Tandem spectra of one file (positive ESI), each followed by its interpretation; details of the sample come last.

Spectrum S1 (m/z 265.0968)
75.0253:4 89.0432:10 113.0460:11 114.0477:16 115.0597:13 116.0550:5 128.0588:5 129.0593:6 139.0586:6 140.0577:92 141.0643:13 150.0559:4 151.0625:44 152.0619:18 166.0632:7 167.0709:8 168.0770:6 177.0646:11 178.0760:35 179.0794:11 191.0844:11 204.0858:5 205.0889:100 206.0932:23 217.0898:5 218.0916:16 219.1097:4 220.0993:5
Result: Likely formula C16H12N2O2 ([M+H]+, ion C16H13N2O2+). A better scan would help confirm this. Estimated probability 0.93. Retention 1.3 min.
Peak formulas, by exact mass: 150.0559 C8H8NO2+ | 166.0632 C12H8N+ (loss of C4H5NO2) | 177.0646 C9H9N2O2+ (loss of C7H4) | 191.0844 C15H11+ (loss of CH2N2O2)

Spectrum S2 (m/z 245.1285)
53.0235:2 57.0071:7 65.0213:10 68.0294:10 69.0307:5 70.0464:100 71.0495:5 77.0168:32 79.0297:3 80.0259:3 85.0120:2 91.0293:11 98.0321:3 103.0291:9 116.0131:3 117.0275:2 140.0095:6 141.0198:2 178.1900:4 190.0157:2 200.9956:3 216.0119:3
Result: Tentative composition C14H17N2O2+. A better scan would help confirm this. Some main peaks are unassigned, so the spectrum may be mixed. Retention 1.3 min.

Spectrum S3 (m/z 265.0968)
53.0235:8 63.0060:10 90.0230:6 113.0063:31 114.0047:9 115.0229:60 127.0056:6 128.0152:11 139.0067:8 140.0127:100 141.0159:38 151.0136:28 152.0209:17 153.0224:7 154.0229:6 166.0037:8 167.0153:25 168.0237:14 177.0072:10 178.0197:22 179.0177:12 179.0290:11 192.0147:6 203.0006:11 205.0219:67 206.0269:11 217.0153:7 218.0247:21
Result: Tentative composition C16H13N2O2+. A better scan would help confirm this. Some main peaks are unassigned, so the spectrum may be mixed. Retention 1.3 min.

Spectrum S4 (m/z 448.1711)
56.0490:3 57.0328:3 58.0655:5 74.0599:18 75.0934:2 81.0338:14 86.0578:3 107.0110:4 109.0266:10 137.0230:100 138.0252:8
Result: Formula candidates: C21H26N3O8+, score 0.11. Fragments with one fitting formula: 74.0599 C3H8NO+, 58.0655 C3H8N+. Retention 1.4 min.

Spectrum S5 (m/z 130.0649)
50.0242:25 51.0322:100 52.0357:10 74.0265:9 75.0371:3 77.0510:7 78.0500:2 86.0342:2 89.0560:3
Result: Composition C9H8N+; not identified further. A better scan would help confirm this. Some main peaks are unassigned, so the spectrum may be mixed. Retention 1.4 min.

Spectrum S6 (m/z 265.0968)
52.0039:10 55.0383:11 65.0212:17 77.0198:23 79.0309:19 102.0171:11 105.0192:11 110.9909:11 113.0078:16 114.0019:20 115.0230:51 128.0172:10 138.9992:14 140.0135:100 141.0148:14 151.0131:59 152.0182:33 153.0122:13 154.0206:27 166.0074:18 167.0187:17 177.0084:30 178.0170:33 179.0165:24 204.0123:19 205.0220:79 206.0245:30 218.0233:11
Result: Tentative composition C16H13N2O2+. A better scan would help confirm this. Some main peaks are unassigned, so the spectrum may be mixed. Retention 1.4 min.

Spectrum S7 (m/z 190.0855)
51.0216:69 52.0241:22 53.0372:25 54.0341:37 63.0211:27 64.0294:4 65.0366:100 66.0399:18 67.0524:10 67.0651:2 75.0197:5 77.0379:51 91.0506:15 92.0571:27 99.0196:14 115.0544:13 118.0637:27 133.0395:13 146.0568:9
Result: Tentative composition C11H12NO2+. Estimated probability 0.64. Retention 1.4 min.
Peak formulas, by exact mass: 51.0216 C4H3+ | 53.0372 C4H5+ | 54.0341 C3H4N+ | 63.0211 C5H3+ | 67.0524 C5H7+ | 77.0379 C6H5+ | 115.0544 C9H7+ (loss of C2H5NO2) | 118.0637 C8H8N+ (loss of C3H4O2)

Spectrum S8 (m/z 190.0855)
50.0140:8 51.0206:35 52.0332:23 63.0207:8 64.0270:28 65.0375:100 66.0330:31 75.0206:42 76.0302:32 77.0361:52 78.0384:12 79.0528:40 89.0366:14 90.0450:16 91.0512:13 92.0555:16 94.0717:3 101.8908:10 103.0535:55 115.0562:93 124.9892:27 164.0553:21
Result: Likely formula C11H11NO2 ([M+H]+, ion C11H12NO2+). Some main peaks are unassigned, so the spectrum may be mixed. Retention 1.5 min.

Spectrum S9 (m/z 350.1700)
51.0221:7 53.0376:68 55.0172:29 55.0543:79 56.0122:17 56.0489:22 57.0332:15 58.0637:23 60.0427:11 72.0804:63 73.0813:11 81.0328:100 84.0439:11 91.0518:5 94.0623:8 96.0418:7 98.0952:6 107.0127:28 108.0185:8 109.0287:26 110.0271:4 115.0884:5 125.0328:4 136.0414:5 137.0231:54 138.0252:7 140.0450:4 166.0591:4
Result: Formula candidates: C17H24N3O5+, score 0.26. Fragments with one fitting formula: 98.0952 C6H12N+, 72.0804 C4H10N+, 60.0427 C2H6NO+, 58.0637 C3H8N+, 57.0332 C3H5O+, 56.0489 C3H6N+, 56.0122 C2H2NO+, 55.0543 C4H7+, 55.0172 C3H3O+. Retention 1.5 min.

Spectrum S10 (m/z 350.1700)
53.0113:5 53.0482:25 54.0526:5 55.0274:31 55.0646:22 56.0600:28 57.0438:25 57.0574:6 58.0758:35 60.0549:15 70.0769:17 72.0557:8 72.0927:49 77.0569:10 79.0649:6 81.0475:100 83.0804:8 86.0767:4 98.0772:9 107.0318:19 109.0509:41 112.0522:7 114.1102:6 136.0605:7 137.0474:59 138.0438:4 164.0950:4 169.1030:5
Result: Fragments with one fitting formula: 57.0438 C2H5N2+, 55.0274 C2H3N2+. Retention 1.5 min.

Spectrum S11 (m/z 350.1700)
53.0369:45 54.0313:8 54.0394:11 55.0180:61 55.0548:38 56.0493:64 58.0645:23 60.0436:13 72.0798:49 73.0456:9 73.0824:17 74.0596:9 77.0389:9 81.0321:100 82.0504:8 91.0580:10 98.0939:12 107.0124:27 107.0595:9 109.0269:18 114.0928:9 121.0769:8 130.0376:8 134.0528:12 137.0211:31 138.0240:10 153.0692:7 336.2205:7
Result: Formula candidates: C17H24N3O5+, score 0.17. Fragments with one fitting formula: 77.0389 C6H5+, 74.0596 C3H8NO+, 72.0798 C4H10N+, 60.0436 C2H6NO+, 58.0645 C3H8N+, 56.0493 C3H6N+, 55.0548 C4H7+, 55.0180 C3H3O+. Retention 1.5 min.

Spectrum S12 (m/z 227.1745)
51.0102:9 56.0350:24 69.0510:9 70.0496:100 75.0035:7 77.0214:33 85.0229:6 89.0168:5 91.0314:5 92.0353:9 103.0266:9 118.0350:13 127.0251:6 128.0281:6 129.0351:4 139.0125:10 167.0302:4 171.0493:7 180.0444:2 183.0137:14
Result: Tentative composition C12H23N2O2+. A better scan would help confirm this. Some main peaks are unassigned, so the spectrum may be mixed. Retention 1.5 min.

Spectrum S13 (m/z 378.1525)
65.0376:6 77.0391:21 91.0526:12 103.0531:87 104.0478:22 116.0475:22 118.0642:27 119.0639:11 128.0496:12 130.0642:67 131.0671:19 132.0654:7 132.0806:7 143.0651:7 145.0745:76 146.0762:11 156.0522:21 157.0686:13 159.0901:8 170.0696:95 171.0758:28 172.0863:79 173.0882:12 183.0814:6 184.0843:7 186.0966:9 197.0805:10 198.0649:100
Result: Fragments with one fitting formula: 132.0806 C9H10N+, 128.0496 C9H6N+, 77.0391 C6H5+. Retention 1.5 min.

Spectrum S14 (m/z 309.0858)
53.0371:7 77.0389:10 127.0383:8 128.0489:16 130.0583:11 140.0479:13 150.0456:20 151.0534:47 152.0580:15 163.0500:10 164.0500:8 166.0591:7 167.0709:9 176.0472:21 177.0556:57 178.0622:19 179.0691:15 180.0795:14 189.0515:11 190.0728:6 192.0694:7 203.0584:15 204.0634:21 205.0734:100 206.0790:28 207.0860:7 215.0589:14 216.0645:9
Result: Likely formula C17H12N2O4 ([M+H]+, ion C17H13N2O4+). Estimated probability 0.95. Retention 1.6 min.
Chance of each structure for C17H12N2O4 [M+H]+: Flazin, O=C(O)c1cc2c([nH]c3ccccc32)c(-c2ccc(CO)o2)n1, p=0.36 | O=C(O)C(=Cc1c[nH]c2ncccc12)c1ccc2c(c1)OCO2, p=0.04 | not listed, p=0.60
Peak formulas, by exact mass: 53.0371 C4H5+ | 77.0389 C6H5+ | 127.0383 C6H7O3+ | 128.0489 C9H6N+ | 140.0479 C10H6N+ | 151.0534 C12H7+ | 163.0500 C8H7N2O2+ | 177.0556 C10H9O3+ | 180.0795 C13H10N+ | 204.0634 C11H10NO3+ | 216.0645 C12H10NO3+ (loss of C5H3NO)

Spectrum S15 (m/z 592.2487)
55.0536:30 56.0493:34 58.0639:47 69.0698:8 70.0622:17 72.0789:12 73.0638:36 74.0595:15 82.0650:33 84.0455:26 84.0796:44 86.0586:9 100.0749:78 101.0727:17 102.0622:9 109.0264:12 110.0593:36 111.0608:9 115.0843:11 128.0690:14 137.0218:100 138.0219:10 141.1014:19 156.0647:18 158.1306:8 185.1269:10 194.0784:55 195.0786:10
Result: Fragments with one fitting formula: 86.0586 C4H8NO+, 84.0796 C5H10N+, 84.0455 C4H6NO+, 82.0650 C5H8N+, 74.0595 C3H8NO+, 69.0698 C5H9+, 58.0639 C3H8N+, 56.0493 C3H6N+, 55.0536 C4H7+. Retention 1.7 min.

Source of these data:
Sample origin: Antarctic bacteria
Mass spectrometer: Agilent QTOF
Preparation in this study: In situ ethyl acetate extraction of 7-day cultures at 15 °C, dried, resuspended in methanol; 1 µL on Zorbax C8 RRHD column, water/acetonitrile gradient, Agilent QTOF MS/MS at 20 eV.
Medium: YES
Treatment: lipopolysaccharide (LPS)
Data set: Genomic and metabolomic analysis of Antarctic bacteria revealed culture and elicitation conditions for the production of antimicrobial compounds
